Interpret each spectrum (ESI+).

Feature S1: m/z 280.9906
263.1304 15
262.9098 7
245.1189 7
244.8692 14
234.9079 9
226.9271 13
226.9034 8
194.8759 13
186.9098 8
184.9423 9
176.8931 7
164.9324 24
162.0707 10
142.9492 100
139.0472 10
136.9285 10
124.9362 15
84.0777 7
Likely inorganic or metal-containing ion. Confidence 0.65. RT 2.1 min.

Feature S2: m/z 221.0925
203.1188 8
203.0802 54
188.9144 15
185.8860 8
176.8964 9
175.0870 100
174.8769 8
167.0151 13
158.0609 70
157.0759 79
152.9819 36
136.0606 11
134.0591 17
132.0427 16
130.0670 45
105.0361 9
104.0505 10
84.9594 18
Likely formula C11H12N2O3 ([M+H]+, ion C11H13N2O3+). Confidence 0.84. RT 3.4 min.
Structure candidates for C11H12N2O3 [M+H]+, most likely first: 0.10 2-hydroxy-tryptophan, NC(Cc1c(O)[nH]c2ccccc12)C(=O)O | 0.90 something else
Assigned peaks: 104.0505 C7H6N+ | 157.0759 C10H9N2+ | 158.0609 C10H8NO+ | 175.0870 C10H11N2O+

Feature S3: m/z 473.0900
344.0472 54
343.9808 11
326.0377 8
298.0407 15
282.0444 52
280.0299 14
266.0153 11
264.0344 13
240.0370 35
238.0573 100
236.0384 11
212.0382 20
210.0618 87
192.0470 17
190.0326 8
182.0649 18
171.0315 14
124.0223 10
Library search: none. Candidate ion formulas, none certain: C22H16F3N4O3S+ (97% of fragment height). Neutral losses: C5H7NO3 to 344.0472. RT 2.5 min.

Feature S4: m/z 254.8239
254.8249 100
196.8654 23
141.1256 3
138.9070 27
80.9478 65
Reads as salt cluster ion (Cl4Na5+). Confidence 0.97. RT 1.2 min.

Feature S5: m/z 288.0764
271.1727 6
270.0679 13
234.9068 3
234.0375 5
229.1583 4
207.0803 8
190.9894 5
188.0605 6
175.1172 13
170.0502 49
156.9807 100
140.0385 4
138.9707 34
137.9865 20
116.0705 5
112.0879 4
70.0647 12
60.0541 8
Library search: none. No formula scored well. RT 2.8 min.

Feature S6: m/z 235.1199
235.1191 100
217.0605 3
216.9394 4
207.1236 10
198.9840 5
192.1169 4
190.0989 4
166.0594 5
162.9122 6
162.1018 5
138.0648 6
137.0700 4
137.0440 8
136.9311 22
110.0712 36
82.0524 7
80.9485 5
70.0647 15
[M+H]+ of C11H14N4O2; best candidate, uncertain: Cyclo(his-pro), O=C1C(Cc2cnc[nH]2)N=C(O)C2CCCN12. RT 2.7 min.

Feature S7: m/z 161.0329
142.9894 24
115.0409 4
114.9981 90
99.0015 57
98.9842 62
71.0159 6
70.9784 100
Tentative composition C6H6N2NaO2+. Another ion of the same compound would help confirm this. Some main peaks are unassigned, so the spectrum may be mixed. RT 2.1 min.

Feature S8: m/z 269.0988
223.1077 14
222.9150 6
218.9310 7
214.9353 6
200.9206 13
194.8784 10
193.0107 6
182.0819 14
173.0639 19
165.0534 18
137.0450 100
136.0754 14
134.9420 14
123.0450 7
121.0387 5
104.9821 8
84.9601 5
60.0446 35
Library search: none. No formula scored well. RT 3.6 min.

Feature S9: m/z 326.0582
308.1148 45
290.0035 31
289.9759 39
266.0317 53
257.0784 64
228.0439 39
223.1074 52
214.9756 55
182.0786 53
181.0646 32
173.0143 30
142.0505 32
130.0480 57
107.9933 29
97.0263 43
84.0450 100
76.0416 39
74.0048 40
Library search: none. No formula scored well. RT 2.9 min.

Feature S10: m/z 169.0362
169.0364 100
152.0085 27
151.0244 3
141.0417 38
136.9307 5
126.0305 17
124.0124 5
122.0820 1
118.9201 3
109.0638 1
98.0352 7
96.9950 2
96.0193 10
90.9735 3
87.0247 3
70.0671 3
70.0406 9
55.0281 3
Composition C5H5N4O3+; not identified further. This scan alone may not settle the call. Confidence 0.98. RT 2.3 min.
Assigned peaks: 96.0193 C3H2N3O+ | 98.0352 C3H4N3O+ | 126.0305 C4H4N3O2+ | 141.0417 C4H5N4O2+ | 151.0244 C5H3N4O2+ | 169.0364 precursor

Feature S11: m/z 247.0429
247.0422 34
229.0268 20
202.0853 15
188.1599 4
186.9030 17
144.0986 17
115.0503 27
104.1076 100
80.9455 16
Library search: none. No formula scored well. RT 1.4 min.

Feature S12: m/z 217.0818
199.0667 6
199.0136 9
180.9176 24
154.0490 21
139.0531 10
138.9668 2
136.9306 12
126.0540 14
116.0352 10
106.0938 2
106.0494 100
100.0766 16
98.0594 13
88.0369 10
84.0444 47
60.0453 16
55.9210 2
Tentative composition C8H13N2O5+. This spectrum alone may not be enough to confirm it. Confidence 0.61. RT 2.0 min.
Structure candidates, most likely first: 0.27 O=C1CCC(C(=O)NC(CO)C(=O)O)N1 as [M+H]+ | 0.05 H-glu-ser-oh, NC(CCC(=O)O)C(=O)NC(CO)C(=O)O as [M+H-H2O]+ | 0.68 something else
Assigned peaks: 60.0453 C2H6NO+ | 84.0444 C4H6NO+ | 98.0594 C5H8NO+ | 100.0766 C5H10NO+ | 106.0494 C3H8NO3+ | 116.0352 C4H6NO3+

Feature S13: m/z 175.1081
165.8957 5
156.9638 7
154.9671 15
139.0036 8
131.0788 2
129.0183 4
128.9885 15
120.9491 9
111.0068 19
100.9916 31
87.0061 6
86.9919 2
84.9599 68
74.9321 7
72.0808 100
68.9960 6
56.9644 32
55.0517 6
Likely formula C7H14N2O3 ([M+H]+, ion C7H15N2O3+). Some main peaks are unassigned, so the spectrum may be mixed. RT 2.3 min.

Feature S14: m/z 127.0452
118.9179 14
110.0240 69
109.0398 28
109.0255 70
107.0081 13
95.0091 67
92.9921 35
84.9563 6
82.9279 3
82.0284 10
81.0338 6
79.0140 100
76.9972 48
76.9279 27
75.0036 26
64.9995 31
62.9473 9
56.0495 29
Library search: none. No formula scored well. RT 3.3 min.

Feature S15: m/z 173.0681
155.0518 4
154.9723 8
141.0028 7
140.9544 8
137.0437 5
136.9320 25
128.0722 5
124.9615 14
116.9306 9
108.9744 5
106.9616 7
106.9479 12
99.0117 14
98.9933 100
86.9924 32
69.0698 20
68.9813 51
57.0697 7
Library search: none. No formula scored well. RT 3.8 min.

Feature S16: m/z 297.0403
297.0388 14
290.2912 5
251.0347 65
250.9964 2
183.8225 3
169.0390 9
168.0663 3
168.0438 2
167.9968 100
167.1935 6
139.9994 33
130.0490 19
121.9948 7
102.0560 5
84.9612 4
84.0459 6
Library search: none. No formula scored well. Neutral losses: CH2O2 to 251.0347, C5H7NO3 to 167.9968. RT 2.5 min.

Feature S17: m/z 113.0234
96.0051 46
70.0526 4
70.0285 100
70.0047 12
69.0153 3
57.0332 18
Tentative composition C5H5O3+. RT 2.0 min.

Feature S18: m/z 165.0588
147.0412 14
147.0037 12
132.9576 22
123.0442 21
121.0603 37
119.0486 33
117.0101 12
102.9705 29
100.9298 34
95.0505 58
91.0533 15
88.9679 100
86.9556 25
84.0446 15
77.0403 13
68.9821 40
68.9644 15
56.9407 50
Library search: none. No formula scored well. RT 3.0 min.

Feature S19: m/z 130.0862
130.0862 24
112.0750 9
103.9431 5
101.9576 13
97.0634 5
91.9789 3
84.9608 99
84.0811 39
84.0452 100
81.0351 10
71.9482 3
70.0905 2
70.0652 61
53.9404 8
Tentative composition C6H12NO2+. Confidence 0.86. RT 3.0 min.
Assigned peaks: 70.0652 C4H8N+ | 84.0452 C4H6NO+ | 84.0811 C5H10N+ | 112.0750 C6H10NO+ | 130.0862 precursor

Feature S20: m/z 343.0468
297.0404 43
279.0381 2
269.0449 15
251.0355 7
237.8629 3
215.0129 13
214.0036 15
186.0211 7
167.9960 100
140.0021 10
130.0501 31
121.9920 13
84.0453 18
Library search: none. No formula scored well. Neutral losses: CH2O2 to 297.0404, C2H2O3 to 269.0449, C5H7NO3 to 214.0036. RT 2.5 min.

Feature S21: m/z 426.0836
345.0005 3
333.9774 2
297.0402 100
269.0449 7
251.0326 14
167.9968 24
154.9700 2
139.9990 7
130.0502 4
Likely metal adduct ion. Confidence 0.55. RT 2.4 min.

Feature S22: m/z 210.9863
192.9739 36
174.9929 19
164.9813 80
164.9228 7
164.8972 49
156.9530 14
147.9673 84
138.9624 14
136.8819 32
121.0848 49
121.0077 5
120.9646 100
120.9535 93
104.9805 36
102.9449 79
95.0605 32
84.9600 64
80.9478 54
Likely inorganic or metal-containing ion. Confidence 0.65. RT 2.1 min.

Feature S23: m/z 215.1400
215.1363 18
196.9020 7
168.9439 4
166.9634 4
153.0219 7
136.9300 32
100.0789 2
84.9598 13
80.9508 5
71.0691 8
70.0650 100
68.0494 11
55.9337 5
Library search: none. No formula scored well. RT 3.0 min.

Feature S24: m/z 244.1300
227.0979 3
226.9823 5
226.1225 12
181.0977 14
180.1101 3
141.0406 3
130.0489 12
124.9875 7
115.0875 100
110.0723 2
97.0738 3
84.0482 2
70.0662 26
Tentative composition C10H18N3O4+. This spectrum alone may not be enough to confirm it. Confidence 0.65. RT 2.4 min.
Assigned peaks: 70.0662 C4H8N+ | 115.0875 C5H11N2O+ | 181.0977 C9H13N2O2+

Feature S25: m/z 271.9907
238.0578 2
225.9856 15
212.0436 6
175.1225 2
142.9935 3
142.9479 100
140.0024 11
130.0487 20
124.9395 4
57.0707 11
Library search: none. No formula scored well. Neutral losses: CH2O2 to 225.9856, C5H7NO3 to 142.9479. RT 2.5 min.

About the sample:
Organism: Mus musculus
Mass spectrometer: 6545 Q-TOF LC/MS
Sample: extract: chloroform-methanol-water (1:3:1); treatment: untreated; material: bronchoalveolar lavage fluid; health: healthy; latitude and longitude as deposited: 40.00 N, 83.02 W
Study: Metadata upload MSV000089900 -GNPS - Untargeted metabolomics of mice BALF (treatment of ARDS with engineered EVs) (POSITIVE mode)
